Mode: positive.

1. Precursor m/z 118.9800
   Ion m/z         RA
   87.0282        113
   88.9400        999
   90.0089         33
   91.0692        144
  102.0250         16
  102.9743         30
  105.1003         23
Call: Likely inorganic or metal-containing ion. This scan alone may not settle the call. Eluted at 601 s.

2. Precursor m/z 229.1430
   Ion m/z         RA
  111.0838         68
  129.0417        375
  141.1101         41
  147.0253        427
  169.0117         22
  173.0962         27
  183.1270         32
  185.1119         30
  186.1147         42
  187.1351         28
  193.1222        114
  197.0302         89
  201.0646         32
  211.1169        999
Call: Ion formula probably C12H21O4+. This scan alone may not settle the call. Some main peaks are unassigned, so the spectrum may be mixed. Eluted at 600 s.

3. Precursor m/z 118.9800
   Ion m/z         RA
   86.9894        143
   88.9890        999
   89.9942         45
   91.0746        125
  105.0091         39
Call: Likely inorganic or metal-containing ion. This scan alone may not settle the call. Eluted at 600 s.

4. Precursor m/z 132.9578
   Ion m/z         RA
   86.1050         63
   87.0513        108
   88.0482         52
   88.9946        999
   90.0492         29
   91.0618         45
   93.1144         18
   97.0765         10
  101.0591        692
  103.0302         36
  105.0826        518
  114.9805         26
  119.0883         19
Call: Likely inorganic or metal-containing ion. This scan alone may not settle the call. Eluted at 605 s.

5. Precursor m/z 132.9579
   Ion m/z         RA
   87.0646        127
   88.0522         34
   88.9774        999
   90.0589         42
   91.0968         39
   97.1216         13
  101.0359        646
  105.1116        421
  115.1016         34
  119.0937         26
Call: Likely inorganic or metal-containing ion. This scan alone may not settle the call. Eluted at 602 s.

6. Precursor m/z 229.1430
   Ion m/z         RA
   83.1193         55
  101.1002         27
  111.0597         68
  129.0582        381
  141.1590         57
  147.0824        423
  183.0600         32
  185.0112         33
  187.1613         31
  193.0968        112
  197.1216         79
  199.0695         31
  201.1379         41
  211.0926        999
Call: Ion formula probably C12H21O4+. This scan alone may not settle the call. Some main peaks are unassigned, so the spectrum may be mixed. Eluted at 602 s.

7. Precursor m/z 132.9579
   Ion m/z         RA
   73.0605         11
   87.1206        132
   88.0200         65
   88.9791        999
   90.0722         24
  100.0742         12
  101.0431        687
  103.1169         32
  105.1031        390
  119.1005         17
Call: Likely inorganic or metal-containing ion. This scan alone may not settle the call. Eluted at 601 s.

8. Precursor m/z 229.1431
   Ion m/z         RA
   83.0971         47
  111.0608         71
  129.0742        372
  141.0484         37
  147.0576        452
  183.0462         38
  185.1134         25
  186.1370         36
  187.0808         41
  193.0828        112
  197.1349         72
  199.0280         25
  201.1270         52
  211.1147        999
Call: The ion is C12H21O4+. This scan alone may not settle the call. Some main peaks are unassigned, so the spectrum may be mixed. Eluted at 597 s.

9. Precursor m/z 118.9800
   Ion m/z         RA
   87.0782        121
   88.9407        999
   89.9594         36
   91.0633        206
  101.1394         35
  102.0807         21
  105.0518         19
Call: Likely inorganic or metal-containing ion. This scan alone may not settle the call. Eluted at 598 s.

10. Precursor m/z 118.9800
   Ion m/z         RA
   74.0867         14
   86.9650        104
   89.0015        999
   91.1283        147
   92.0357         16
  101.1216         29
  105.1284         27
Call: Likely inorganic or metal-containing ion. This scan alone may not settle the call. Eluted at 596 s.

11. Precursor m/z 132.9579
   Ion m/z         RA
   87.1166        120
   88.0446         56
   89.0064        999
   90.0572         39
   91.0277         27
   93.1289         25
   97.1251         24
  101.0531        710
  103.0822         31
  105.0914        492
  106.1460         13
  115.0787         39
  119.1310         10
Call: Likely inorganic or metal-containing ion. This scan alone may not settle the call. Eluted at 603 s.

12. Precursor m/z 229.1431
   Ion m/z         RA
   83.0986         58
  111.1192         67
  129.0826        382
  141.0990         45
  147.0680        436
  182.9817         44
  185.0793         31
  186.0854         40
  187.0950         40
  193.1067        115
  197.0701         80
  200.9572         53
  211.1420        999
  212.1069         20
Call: Ion formula probably C12H21O4+. This scan alone may not settle the call. Some main peaks are unassigned, so the spectrum may be mixed. Eluted at 599 s.

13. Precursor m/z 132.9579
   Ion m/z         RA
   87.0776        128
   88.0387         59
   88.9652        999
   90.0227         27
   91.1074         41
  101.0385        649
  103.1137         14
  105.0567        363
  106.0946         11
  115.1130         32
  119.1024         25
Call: Likely inorganic or metal-containing ion. This scan alone may not settle the call. Eluted at 597 s.

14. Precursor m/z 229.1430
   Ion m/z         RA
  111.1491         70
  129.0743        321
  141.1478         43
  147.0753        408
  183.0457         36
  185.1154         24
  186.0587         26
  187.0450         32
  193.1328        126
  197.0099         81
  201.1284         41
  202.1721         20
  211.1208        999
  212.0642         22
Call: Ion formula probably C12H21O4+. This scan alone may not settle the call. Some main peaks are unassigned, so the spectrum may be mixed. Eluted at 605 s.

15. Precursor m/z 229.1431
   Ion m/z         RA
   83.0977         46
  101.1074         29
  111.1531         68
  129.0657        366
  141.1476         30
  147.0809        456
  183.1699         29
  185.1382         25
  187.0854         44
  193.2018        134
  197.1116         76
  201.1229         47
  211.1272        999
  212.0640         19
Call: Ion formula probably C12H21O4+. This scan alone may not settle the call. Some main peaks are unassigned, so the spectrum may be mixed. Eluted at 596 s.

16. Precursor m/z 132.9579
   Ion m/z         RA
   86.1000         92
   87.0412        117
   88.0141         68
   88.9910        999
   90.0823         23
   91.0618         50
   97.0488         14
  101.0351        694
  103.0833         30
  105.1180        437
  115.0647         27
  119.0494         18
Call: Likely inorganic or metal-containing ion. This scan alone may not settle the call. Eluted at 598 s.

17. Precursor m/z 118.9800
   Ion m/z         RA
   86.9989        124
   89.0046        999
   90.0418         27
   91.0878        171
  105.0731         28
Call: Likely inorganic or metal-containing ion. This scan alone may not settle the call. Eluted at 606 s.

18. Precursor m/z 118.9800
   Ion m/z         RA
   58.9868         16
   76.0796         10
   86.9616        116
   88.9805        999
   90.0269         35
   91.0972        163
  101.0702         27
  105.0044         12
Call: Likely inorganic or metal-containing ion. This scan alone may not settle the call. Eluted at 597 s.

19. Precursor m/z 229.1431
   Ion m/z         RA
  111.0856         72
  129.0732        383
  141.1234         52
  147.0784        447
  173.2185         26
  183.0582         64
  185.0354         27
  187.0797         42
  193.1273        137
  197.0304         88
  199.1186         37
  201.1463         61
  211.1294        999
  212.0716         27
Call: Ion formula probably C12H21O4+. This scan alone may not settle the call. Eluted at 598 s.

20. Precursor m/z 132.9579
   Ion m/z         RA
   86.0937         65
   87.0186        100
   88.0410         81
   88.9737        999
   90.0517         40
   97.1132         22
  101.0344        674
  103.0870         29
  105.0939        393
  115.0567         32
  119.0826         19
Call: Likely inorganic or metal-containing ion. This scan alone may not settle the call. Eluted at 596 s.

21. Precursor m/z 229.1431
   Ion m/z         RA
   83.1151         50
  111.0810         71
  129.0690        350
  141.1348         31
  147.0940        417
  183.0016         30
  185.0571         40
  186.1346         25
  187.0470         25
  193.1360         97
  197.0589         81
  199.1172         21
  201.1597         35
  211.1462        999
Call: Ion formula probably C12H21O4+. This scan alone may not settle the call. Some main peaks are unassigned, so the spectrum may be mixed. Eluted at 604 s.

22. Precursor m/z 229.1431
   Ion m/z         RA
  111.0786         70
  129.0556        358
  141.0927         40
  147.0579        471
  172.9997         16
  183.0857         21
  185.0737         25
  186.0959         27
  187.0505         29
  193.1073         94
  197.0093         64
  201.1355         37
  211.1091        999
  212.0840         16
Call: The ion is C12H21O4+. This scan alone may not settle the call. Some main peaks are unassigned, so the spectrum may be mixed. Eluted at 601 s.

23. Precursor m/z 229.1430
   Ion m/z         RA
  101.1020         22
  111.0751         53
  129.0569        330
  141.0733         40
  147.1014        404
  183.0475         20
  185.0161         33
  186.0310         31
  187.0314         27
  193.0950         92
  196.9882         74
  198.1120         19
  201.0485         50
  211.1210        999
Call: Ion formula probably C12H21O4+. This scan alone may not settle the call. Some main peaks are unassigned, so the spectrum may be mixed. Eluted at 603 s.

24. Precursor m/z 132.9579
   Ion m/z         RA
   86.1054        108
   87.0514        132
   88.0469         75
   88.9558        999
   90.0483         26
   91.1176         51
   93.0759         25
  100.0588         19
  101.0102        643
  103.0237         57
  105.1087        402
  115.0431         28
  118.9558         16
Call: Likely inorganic or metal-containing ion. This scan alone may not settle the call. Eluted at 600 s.

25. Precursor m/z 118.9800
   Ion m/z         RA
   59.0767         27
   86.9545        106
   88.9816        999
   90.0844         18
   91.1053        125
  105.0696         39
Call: Likely inorganic or metal-containing ion. Eluted at 599 s.

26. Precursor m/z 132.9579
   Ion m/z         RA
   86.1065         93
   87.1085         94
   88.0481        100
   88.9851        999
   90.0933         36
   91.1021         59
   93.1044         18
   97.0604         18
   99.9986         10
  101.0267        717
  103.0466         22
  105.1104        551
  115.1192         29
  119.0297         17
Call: Likely inorganic or metal-containing ion. This scan alone may not settle the call. Eluted at 606 s.

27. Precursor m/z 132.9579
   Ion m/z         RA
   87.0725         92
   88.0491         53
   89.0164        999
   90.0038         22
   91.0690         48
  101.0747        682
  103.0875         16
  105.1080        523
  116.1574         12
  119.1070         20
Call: Likely inorganic or metal-containing ion. This scan alone may not settle the call. Eluted at 604 s.

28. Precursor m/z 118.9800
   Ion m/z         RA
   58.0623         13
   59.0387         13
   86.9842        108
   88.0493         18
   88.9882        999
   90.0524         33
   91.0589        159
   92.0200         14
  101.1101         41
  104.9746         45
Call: Likely inorganic or metal-containing ion. This scan alone may not settle the call. Eluted at 602 s.

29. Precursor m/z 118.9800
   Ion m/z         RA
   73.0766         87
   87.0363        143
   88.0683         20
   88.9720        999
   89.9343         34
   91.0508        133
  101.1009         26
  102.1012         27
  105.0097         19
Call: Likely inorganic or metal-containing ion. This scan alone may not settle the call. Eluted at 604 s.

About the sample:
Organism or sample type: Homo sapiens
MS platform: LTQ Orbitrap Velos (Thermo Scientific)
Study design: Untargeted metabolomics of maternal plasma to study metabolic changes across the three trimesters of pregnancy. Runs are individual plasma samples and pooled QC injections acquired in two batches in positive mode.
Material: maternal plasma
Project: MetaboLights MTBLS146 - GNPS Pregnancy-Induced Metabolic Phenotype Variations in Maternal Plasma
